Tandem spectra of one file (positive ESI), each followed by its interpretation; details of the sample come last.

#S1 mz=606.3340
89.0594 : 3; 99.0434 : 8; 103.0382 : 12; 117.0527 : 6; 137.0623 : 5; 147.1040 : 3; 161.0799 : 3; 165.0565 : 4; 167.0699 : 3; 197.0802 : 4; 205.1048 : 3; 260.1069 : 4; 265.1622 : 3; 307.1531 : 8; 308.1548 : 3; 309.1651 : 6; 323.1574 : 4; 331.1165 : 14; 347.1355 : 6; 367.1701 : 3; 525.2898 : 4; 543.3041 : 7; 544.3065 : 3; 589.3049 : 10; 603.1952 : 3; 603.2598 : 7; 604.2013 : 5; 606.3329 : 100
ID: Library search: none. No formula scored well. Losses from the precursor: NH3 to 589.3049. Low-mass fragments fit 103.0382 C4H7O3+, 89.0594 C4H9O2+. Often a marker: 89.0594 (polyethylene glycol unit); isomers are possible. Elutes at 3.2 min.

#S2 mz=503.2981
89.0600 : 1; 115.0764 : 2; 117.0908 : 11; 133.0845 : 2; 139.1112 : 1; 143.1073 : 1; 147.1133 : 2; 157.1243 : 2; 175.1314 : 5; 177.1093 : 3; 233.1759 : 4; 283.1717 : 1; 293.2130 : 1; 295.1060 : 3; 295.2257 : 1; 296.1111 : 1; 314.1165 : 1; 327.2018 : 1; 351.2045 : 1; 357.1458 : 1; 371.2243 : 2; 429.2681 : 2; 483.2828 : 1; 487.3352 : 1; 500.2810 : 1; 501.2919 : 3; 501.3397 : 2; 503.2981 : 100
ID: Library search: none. No formula scored well. Low-mass fragments fit 143.1073 C8H15O2+, 115.0764 C6H11O2+, 89.0600 C4H9O2+. Elutes at 5.6 min.

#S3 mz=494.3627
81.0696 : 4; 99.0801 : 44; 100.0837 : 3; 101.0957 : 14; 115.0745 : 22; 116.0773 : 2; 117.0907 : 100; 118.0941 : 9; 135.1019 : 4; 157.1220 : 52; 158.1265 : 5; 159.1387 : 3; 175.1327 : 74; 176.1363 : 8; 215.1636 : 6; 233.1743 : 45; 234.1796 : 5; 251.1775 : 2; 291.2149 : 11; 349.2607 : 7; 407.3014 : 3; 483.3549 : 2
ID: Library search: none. Ranked ion formulas (unconfirmed): C25H53NO6P+ (score 0.14, explains 82%). Elutes at 7.9 min.

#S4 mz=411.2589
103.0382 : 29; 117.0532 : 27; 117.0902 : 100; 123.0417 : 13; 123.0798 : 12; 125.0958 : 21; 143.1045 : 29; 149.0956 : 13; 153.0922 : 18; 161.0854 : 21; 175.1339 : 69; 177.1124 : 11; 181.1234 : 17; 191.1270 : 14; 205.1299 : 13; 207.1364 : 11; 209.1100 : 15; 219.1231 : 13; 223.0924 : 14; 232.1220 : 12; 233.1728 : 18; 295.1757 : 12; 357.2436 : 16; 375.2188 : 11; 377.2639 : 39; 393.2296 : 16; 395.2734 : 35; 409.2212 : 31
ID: Ion formula probably C19H39O9+. This scan alone may not settle the call. (p = 0.69). Elutes at 3.8 min.

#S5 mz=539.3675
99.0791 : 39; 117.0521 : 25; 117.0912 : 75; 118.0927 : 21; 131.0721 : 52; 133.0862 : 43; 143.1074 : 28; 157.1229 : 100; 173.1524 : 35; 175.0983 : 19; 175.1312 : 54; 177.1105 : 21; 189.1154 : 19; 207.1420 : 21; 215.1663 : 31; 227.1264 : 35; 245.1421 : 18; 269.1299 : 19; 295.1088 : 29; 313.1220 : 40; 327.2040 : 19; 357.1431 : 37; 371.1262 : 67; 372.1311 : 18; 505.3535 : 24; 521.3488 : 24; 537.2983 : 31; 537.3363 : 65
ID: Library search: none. No formula scored well. Low-mass fragments fit 157.1229 C9H17O2+, 143.1074 C8H15O2+. Elutes at 5.2 min.

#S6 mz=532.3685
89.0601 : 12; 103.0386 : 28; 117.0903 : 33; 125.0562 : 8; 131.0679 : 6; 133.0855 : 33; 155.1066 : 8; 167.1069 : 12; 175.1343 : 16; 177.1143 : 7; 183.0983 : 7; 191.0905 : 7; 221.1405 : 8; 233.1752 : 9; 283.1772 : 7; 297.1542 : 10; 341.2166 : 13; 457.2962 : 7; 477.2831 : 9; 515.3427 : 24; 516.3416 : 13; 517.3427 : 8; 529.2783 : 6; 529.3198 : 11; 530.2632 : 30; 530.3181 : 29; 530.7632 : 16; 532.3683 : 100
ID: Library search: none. No formula scored well. Losses from the precursor: NH3 to 515.3427. Low-mass fragments fit 103.0386 C4H7O3+, 89.0601 C4H9O2+. Often a marker: 89.0601 (polyethylene glycol unit); isomers are possible. Elutes at 3.7 min.

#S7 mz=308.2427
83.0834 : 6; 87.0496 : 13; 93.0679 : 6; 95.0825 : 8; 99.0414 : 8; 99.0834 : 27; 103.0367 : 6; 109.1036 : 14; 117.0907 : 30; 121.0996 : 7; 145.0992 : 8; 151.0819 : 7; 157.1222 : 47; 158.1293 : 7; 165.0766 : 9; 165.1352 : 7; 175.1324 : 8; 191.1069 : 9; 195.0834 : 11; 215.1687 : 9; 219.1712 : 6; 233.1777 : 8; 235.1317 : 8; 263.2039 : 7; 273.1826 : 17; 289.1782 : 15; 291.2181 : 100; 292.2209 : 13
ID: Ion formula probably C15H34NO5+. (p = 0.57). Elutes at 5.8 min.

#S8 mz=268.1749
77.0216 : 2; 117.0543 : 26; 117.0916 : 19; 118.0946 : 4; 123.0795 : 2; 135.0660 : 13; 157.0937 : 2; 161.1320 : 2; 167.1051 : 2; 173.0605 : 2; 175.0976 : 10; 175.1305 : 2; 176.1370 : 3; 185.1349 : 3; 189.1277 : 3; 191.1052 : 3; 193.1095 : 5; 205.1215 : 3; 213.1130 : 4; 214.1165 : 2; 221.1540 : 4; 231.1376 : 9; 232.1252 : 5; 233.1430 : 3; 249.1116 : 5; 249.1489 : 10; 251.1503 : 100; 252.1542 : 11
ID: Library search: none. Ranked ion formulas (unconfirmed): C11H26NO6+ (score 0.77, explains 48%). Low-mass fragments fit 117.0916 C6H13O2+. Elutes at 2.7 min.

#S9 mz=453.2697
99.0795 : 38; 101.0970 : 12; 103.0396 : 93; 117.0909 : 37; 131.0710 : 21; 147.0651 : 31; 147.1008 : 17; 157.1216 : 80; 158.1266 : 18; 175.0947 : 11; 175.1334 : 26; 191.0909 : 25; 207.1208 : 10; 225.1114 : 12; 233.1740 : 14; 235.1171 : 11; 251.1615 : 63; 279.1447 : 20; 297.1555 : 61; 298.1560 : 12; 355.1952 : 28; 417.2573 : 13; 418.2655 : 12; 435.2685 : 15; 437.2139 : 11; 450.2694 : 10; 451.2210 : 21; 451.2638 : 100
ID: The ion is C21H41O10+. (p = 0.97). Elutes at 4.0 min.

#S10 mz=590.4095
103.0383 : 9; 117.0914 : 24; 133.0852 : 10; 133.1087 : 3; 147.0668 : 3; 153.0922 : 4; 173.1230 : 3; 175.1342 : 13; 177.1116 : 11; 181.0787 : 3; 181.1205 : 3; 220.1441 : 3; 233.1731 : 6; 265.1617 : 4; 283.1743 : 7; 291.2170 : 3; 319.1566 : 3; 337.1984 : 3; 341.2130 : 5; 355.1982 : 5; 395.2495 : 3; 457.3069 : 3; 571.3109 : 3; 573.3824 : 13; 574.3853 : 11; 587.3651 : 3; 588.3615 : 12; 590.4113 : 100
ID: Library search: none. No formula scored well. Losses from the precursor: NH3 to 573.3824. Low-mass fragments fit 103.0383 C4H7O3+. Elutes at 4.0 min.

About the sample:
Mass spectrometer: maXis
Run type: blank
Project: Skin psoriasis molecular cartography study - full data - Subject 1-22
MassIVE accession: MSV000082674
